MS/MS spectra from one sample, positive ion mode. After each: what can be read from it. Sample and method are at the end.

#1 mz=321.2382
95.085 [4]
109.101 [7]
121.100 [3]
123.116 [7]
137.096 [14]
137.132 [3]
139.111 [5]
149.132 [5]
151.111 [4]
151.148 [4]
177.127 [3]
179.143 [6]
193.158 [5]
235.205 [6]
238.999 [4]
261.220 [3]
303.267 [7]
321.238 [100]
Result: Fragments with one fitting formula: 151.148 C11H19+, 139.111 C9H15O+, 137.132 C10H17+, 123.116 C9H15+, 121.100 C9H13+, 109.101 C8H13+, 95.085 C7H11+. RT = 909 s

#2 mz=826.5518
120.965 [17]
124.036 [13] (C4H7NNaO2+)
207.997 [8] (C3H8NNaO6P+)
221.242 [4]
222.013 [100] (C4H10NNaO6P+)
310.378 [3]
341.302 [16]
425.150 [3]
444.424 [4]
486.955 [4]
524.884 [3]
553.607 [4]
572.988 [3]
605.548 [47]
627.530 [43]
644.251 [4]
725.508 [4]
821.448 [4]
Result: Ion formula probably C43H82NNaO10P+. (p = 0.66). RT = 581 s.
Ranked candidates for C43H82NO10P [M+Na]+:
7% CCCCCCCCC=CCCCCCCCC(=O)OC(COC(=O)CCCCCCCCCCCCCCCCC)COP(=O)(O)OCCNCC(=O)O
6% PT(18:0/18:1(9Z)), CCCCCCCCC=CCCCCCCCC(=O)OC(COC(=O)CCCCCCCCCCCCCCCCC)COP(=O)(O)OC(C)C(N)C(=O)O
87% something else

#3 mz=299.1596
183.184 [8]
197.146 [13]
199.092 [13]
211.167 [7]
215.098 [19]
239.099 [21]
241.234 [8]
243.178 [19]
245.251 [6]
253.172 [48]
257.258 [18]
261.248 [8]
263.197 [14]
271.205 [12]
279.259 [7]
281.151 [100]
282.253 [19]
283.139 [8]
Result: Ion formula C17H24NaO3+; adduct and structure open. Another ion of the same compound would help confirm this. Much of the strong signal is not assigned to this ion. RT = 663 s

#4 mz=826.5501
102.055 [5] (C4H8NO2+)
120.966 [16]
124.036 [17] (C4H7NNaO2+)
126.996 [4]
142.176 [3]
194.959 [3]
207.996 [6]
222.013 [100] (C4H10NNaO6P+)
267.034 [4]
294.834 [3]
341.304 [17] (C21H41O3+)
409.990 [4]
566.946 [3]
605.548 [41]
627.531 [40]
826.542 [9]
Result: Ion formula probably C43H82NNaO10P+. (p = 0.66). RT = 774 s.
Ranked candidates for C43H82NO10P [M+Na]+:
7% CCCCCCCCC=CCCCCCCCC(=O)OC(COC(=O)CCCCCCCCCCCCCCCCC)COP(=O)(O)OCCNCC(=O)O
6% PT(18:0/18:1(9Z)), CCCCCCCCC=CCCCCCCCC(=O)OC(COC(=O)CCCCCCCCCCCCCCCCC)COP(=O)(O)OC(C)C(N)C(=O)O
87% something else

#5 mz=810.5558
121.064 [8] (C8H9O+)
131.070 [11] (C6H11O3+)
133.086 [100] (C6H13O3+)
147.080 [7] (C10H11O+)
165.090 [7] (C10H13O2+)
175.096 [9] (C8H15O4+)
177.111 [31] (C8H17O4+)
184.073 [7]
191.105 [5]
207.997 [57]
209.116 [7] (C12H17O3+)
247.205 [39] (C17H27O+)
273.219 [13] (C19H29O+)
289.250 [7]
291.231 [66] (C19H31O2+)
335.256 [6] (C21H35O3+)
603.533 [17] (C39H71O4+)
625.512 [18]
Result: Tentatively CCCCCCCCCc1ccc(OCCOCCOCCOCCOCCOCCOCCOCCOCCOCCOCCOCCOCCO)cc1 or a related isomer (C41H76O14, [M+NH4]+). (p = 0.52). RT = 854 s.
Ranked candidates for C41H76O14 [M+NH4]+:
38% CCCCCCCCCc1ccc(OCCOCCOCCOCCOCCOCCOCCOCCOCCOCCOCCOCCOCCO)cc1
6% CCC(C)CCC(CC)c1ccc(OCCOCCOCCOCCOCCOCCOCCOCCOCCOCCOCCOCCOCCO)cc1
5% CCCCCCC(C)(C)c1ccc(OCCOCCOCCOCCOCCOCCOCCOCCOCCOCCOCCOCCOCCO)cc1
4% CCCCCC(C)(CC)c1ccc(OCCOCCOCCOCCOCCOCCOCCOCCOCCOCCOCCOCCOCCO)cc1
47% something else

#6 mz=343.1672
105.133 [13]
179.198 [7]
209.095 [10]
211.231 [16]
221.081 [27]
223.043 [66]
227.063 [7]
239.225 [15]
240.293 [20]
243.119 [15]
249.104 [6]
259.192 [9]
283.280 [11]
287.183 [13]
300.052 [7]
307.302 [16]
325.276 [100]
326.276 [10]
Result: Ion formula probably C24H23O2+. A better scan would help confirm this. Much of the strong signal is not assigned to this ion. RT = 770 s

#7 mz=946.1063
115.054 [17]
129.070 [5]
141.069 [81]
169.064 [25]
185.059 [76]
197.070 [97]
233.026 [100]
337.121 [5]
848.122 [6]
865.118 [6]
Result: Fragments with one fitting formula: 141.069 C11H9+, 129.070 C10H9+, 115.054 C9H7+. RT = 696 s

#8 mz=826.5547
120.965 [15]
124.036 [18] (C4H7NNaO2+)
163.190 [4]
207.997 [10] (C3H8NNaO6P+)
222.013 [100] (C4H10NNaO6P+)
228.998 [3]
255.941 [3]
266.134 [3]
283.204 [4]
341.303 [16] (C21H41O3+)
605.548 [37]
627.530 [49]
725.500 [5]
Result: Ion formula probably C43H82NNaO10P+. (p = 0.66). RT = 417 s.
Ranked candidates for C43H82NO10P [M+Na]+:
7% CCCCCCCCC=CCCCCCCCC(=O)OC(COC(=O)CCCCCCCCCCCCCCCCC)COP(=O)(O)OCCNCC(=O)O
6% PT(18:0/18:1(9Z)), CCCCCCCCC=CCCCCCCCC(=O)OC(COC(=O)CCCCCCCCCCCCCCCCC)COP(=O)(O)OC(C)C(N)C(=O)O
87% something else

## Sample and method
Source: Homo sapiens
Instrument: LTQ Orbitrap Velos
Run details: treatment: MERS-CoV delta35 mutant infection; method: lipidomics, positive mode; time: 0 hours; material: Calu-3 2B4 cells
Dataset: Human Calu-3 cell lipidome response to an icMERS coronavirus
